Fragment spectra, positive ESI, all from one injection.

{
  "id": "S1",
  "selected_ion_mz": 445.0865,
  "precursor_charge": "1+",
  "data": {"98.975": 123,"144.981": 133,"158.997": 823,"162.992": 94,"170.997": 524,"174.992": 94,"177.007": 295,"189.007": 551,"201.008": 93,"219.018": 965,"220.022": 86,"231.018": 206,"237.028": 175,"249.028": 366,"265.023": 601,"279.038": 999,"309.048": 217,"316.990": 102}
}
Losses from the precursor: C6H12O6 to 265.023. No formula scored well. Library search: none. It comes off at 0.3 min.

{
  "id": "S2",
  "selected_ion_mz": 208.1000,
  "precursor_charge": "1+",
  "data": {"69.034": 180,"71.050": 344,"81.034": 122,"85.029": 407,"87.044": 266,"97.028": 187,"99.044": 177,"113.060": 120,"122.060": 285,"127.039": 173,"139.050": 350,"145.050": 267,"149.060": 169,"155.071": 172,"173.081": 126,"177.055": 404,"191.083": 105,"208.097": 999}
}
Small ions: 87.044 C4H7O2+, 71.050 C4H7O+. No formula scored well. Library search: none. It comes off at 0.4 min.

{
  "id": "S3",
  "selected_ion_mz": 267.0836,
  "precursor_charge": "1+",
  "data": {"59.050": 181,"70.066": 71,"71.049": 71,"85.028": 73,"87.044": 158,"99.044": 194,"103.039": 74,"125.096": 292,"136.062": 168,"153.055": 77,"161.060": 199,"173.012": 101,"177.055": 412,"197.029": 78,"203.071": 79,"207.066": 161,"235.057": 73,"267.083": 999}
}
Losses from the precursor: CH4O to 235.057. Small ions: 103.039 C4H7O3+, 87.044 C4H7O2+, 59.050 C3H7O+. No formula scored well. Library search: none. It comes off at 0.4 min.

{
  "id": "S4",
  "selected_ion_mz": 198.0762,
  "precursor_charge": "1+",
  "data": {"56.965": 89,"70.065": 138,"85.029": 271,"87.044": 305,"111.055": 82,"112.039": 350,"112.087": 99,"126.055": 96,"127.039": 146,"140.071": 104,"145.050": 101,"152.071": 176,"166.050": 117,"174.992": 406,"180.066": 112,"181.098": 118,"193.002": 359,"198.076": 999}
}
Probably not a sample metabolite as such: calcium adduct ion, CaC3H16N3O4+. It comes off at 0.3 min.

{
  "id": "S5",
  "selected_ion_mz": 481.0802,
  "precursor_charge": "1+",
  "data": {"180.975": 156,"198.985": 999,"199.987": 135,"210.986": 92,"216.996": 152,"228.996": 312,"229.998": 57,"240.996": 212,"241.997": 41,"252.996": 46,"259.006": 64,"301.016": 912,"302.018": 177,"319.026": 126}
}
Losses from the precursor: C6H10O5 to 319.026, C6H12O6 to 301.016. No formula scored well. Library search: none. It comes off at 0.3 min.

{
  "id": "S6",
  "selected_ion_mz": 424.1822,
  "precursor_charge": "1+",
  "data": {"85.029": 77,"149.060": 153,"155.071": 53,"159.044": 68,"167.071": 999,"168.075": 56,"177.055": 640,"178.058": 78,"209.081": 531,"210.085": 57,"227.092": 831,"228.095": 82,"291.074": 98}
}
Tentatively COc1cc(C(O)C(CO)OC2OC(CO)C(O)C(O)C2O)cc(OC)c1O or a related isomer (C17H26O11, [M+NH4]+). It comes off at 0.4 min.
Possible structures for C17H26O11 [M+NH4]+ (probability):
COc1cc(C(O)C(O)CO)cc(OC)c1OC1OC(CO)C(O)C(O)C1O, p=0.15
COc1cc(C(O)C(CO)OC2OC(CO)C(O)C(O)C2O)cc(OC)c1O, p=0.13
COc1cc(C(OC2OC(CO)C(O)C(O)C2O)C(O)CO)cc(OC)c1O, p=0.12
COc1cc(C(O)C(O)COC2OC(CO)C(O)C(O)C2O)cc(OC)c1O, p=0.03
something else, p=0.57

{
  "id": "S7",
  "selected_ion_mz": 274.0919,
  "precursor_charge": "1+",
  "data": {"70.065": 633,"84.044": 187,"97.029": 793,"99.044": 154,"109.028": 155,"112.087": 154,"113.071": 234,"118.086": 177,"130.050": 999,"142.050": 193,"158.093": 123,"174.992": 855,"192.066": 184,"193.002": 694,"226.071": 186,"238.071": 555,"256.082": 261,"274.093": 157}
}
Losses from the precursor: H2O to 256.082, 2 H2O to 238.071, C5H8O4 to 142.050. Ion C11H16NO7+, likely [M+H-2H2O]+ of C11H19NO9; structure open. A better scan would help confirm this. It comes off at 0.3 min.
Possible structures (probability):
N-acetylneuraminate, CC(=O)NC1C(O)CC(O)(C(=O)O)OC1C(O)C(O)CO as [M+H-2H2O]+, p=0.30
5-N-Acetyl-2-deoxy-2,3-didehydro-neuraminic acid, CC(=O)NC1C(O)C=C(C(=O)O)OC1C(O)C(O)CO as [M+H-H2O]+, p=0.25
CC1=NC2C(C=C(C(=O)O)OC2C(O)C(O)CO)O1 as [M+H]+, p=0.04
Aceneuramic acid, CC(=O)NC(C(O)CC(=O)C(=O)O)C(O)C(O)C(O)CO as [M+H-2H2O]+, p=0.04
something else, p=0.37

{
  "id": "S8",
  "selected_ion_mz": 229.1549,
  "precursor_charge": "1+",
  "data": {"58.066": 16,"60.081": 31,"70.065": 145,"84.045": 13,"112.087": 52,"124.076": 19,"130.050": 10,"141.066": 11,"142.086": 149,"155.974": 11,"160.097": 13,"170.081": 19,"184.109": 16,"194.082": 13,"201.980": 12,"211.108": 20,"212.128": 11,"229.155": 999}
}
Losses from the precursor: C3H9N to 170.081. Main product ions: 142.086 C7H12NO2+, 124.076 C7H10NO+, 70.065 C4H8N+, 60.081 C3H10N+. [M]+ of C11H21N2O3, probably Tmap, CC(C(=O)N1CCCC1C(=O)[O-])[N+](C)(C)C. It comes off at 0.3 min.
Possible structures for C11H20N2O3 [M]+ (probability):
Tmap, CC(C(=O)N1CCCC1C(=O)[O-])[N+](C)(C)C, p=0.75
something else, p=0.25

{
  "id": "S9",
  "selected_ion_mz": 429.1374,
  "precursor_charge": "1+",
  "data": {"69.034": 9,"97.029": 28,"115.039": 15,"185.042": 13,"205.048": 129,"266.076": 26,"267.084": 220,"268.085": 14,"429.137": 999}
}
Losses from the precursor: C6H10O5 to 267.084. Tentatively COc1cc(C(O)C(O)CO)cc(OC)c1OC1OC(CO)C(O)C(O)C1O or a related isomer (C17H26O11, [M+Na]+). Class: Organooxygen compounds. It comes off at 0.3 min.
Possible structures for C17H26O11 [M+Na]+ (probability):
COc1cc(C(O)C(O)CO)cc(OC)c1OC1OC(CO)C(O)C(O)C1O, p=0.68
something else, p=0.32

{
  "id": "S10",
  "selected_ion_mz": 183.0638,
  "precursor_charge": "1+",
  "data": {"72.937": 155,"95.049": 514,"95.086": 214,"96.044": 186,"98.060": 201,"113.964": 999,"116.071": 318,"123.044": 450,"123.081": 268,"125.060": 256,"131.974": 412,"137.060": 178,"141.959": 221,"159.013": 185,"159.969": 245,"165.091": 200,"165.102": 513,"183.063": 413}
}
Tentative composition C7H12NaO4+. Another ion of the same compound would help confirm this. Some main peaks are unassigned, so the spectrum may be mixed. It comes off at 0.4 min.

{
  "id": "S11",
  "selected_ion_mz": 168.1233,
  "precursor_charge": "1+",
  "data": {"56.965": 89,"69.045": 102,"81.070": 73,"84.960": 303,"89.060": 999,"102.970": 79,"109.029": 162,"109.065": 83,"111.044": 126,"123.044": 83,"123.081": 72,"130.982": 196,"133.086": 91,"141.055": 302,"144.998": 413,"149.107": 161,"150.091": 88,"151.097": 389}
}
Losses from the precursor: NH3 to 151.097. Main product ions: 151.097 C6H15O4+, 133.086 C6H13O3+, 89.060 C4H9O2+. Tentatively Triethylene glycol, OCCOCCOCCO (C6H14O4, [M+NH4]+). It comes off at 0.4 min.

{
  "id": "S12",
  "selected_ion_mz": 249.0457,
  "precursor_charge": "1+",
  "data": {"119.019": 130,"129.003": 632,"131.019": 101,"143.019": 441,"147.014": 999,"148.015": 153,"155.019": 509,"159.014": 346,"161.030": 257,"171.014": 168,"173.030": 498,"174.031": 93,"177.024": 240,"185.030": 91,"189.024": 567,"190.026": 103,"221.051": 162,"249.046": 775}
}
Losses from the precursor: CO to 221.051, C2H4O2 to 189.024. No formula scored well. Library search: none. It comes off at 0.2 min.

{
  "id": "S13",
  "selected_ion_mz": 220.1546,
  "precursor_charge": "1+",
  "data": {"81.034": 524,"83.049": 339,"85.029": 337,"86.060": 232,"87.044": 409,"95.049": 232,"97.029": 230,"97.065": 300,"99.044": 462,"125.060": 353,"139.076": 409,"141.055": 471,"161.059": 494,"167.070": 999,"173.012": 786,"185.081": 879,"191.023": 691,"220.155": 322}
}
Tentative composition C10H22NO4+. A better scan would help confirm this. It comes off at 0.4 min.

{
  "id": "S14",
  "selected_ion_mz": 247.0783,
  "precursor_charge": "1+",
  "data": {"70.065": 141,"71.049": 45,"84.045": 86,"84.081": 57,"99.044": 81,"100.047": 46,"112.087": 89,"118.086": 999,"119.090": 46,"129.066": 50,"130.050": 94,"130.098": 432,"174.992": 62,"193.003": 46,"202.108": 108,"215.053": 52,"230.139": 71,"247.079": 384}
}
No formula scored well. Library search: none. It comes off at 0.4 min.

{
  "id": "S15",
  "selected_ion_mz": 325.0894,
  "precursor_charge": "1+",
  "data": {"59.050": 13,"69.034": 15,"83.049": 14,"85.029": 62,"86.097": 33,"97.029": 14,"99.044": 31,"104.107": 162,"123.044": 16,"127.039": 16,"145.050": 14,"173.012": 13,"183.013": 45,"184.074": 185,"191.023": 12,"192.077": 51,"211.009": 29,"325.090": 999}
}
Small ions: 104.107 C5H14NO+, 86.097 C5H12N+, 85.029 C4H5O2+. Often a marker: 104.107 (choline); isomers are possible. No formula scored well. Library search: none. It comes off at 0.4 min.

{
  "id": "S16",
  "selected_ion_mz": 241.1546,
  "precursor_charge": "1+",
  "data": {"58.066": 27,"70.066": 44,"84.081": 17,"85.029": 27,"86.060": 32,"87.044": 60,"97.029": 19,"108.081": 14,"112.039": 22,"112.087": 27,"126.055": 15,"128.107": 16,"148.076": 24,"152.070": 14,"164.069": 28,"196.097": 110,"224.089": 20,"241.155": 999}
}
Losses from the precursor: C2H7N to 196.097. Main product ions: 196.097 C10H14NO3+, 87.044 C4H7O2+, 86.060 C4H8NO+, 70.066 C4H8N+. Ion C12H21N2O3+, likely [M+NH4]+ of C12H17NO3; structure open. It comes off at 0.4 min.

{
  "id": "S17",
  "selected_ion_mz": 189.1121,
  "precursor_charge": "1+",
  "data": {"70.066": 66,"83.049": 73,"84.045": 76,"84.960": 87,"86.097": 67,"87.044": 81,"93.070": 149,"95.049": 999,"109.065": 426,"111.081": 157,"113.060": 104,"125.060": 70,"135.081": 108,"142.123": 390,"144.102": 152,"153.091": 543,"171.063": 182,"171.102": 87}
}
Losses from the precursor: 2 H2O to 153.091, 3 H2O to 135.081. Fragment formulas: 153.091 C9H13O2+, 95.049 C6H7O+. Ion C9H17O4+, likely [M+H]+ of C9H16O4; structure open. It comes off at 0.4 min.

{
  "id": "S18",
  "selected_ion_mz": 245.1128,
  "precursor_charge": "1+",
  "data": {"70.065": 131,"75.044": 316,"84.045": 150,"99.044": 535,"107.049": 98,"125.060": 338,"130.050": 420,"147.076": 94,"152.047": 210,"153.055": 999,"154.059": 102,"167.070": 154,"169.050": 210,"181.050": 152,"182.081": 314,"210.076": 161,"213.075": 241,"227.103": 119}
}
Losses from the precursor: H2O to 227.103, H2O + NH3 to 210.076. Fragments: 153.055 C8H9O3+, 130.050 C5H8NO3+, 125.060 C7H9O2+, 99.044 C5H7O2+. Ion C10H17N2O5+, likely [M+H]+ of C10H16N2O5; structure open. It comes off at 0.4 min.

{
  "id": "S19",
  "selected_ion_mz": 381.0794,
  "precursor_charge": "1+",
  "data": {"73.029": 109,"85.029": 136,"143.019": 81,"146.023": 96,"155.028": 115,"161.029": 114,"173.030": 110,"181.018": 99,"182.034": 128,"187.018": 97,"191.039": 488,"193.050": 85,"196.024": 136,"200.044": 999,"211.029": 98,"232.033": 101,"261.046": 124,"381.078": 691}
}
Tentative composition C15H18NaO10+. A better scan would help confirm this. It comes off at 0.3 min.

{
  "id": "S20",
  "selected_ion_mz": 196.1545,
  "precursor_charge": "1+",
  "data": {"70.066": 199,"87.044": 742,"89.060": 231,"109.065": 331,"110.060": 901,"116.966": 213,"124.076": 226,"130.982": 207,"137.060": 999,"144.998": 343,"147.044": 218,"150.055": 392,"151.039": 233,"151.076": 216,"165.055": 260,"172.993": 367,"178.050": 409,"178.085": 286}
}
The ion is C8H22NO4+. A better scan would help confirm this. Some main peaks are unassigned, so the spectrum may be mixed. It comes off at 0.4 min.

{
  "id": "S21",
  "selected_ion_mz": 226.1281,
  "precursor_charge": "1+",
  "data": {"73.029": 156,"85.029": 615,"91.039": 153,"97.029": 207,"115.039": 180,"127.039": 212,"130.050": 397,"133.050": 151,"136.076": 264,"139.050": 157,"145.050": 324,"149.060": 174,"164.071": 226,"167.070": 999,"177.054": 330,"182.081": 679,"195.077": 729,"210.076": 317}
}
Peaks explained: 145.050 C6H9O4+, 127.039 C6H7O3+, 97.029 C5H5O2+, 85.029 C4H5O2+. The ion is C8H20NO6+. It comes off at 0.3 min.

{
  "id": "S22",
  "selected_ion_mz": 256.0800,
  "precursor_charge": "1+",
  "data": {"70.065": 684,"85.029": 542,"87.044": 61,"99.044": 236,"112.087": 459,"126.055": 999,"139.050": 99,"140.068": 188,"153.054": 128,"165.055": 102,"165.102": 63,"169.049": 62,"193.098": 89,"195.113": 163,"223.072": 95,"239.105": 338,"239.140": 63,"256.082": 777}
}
Assigned ions: 126.055 C6H8NO2+, 85.029 C4H5O2+, 70.065 C4H8N+. Tentatively Diroximel, COC(=O)C=CC(=O)OCCN1C(=O)CCC1=O or a related isomer (C11H13NO6, [M+H]+). It comes off at 0.4 min.
Possible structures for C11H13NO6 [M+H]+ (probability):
Diroximel, COC(=O)C=CC(=O)OCCN1C(=O)CCC1=O, p=0.16
something else, p=0.84

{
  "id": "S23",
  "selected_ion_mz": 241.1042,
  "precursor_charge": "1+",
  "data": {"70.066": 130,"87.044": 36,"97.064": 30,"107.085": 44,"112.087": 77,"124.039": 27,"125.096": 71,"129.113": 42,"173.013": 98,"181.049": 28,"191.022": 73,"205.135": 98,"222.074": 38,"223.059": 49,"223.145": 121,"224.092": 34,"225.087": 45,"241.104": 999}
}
Small ions: 129.113 C5H13N4+, 87.044 C4H7O2+. No formula scored well. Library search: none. It comes off at 0.4 min.

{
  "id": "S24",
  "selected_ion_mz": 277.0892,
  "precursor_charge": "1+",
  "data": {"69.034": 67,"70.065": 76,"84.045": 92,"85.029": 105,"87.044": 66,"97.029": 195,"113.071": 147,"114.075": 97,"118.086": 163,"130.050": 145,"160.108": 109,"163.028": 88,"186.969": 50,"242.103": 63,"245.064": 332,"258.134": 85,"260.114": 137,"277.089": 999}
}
Losses from the precursor: CH4O to 245.064. Small ions: 118.086 C5H12NO2+, 113.071 C5H9N2O+, 85.029 C4H5O2+. No formula scored well. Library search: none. It comes off at 0.3 min.

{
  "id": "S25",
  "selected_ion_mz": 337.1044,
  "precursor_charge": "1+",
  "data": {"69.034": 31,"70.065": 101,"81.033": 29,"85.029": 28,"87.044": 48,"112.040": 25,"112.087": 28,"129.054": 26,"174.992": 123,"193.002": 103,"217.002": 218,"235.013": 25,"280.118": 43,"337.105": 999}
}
Small ions: 87.044 C4H7O2+, 70.065 C4H8N+, 69.034 C4H5O+. Often a marker: 70.065 (proline immonium); isomers are possible. No formula scored well. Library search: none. It comes off at 0.4 min.

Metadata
Species: Homo sapiens
MS platform: Q Exactive
Method: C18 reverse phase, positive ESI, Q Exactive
Extract: ethanol-water (9:1)
Material: arm skin swab
Time: day 2
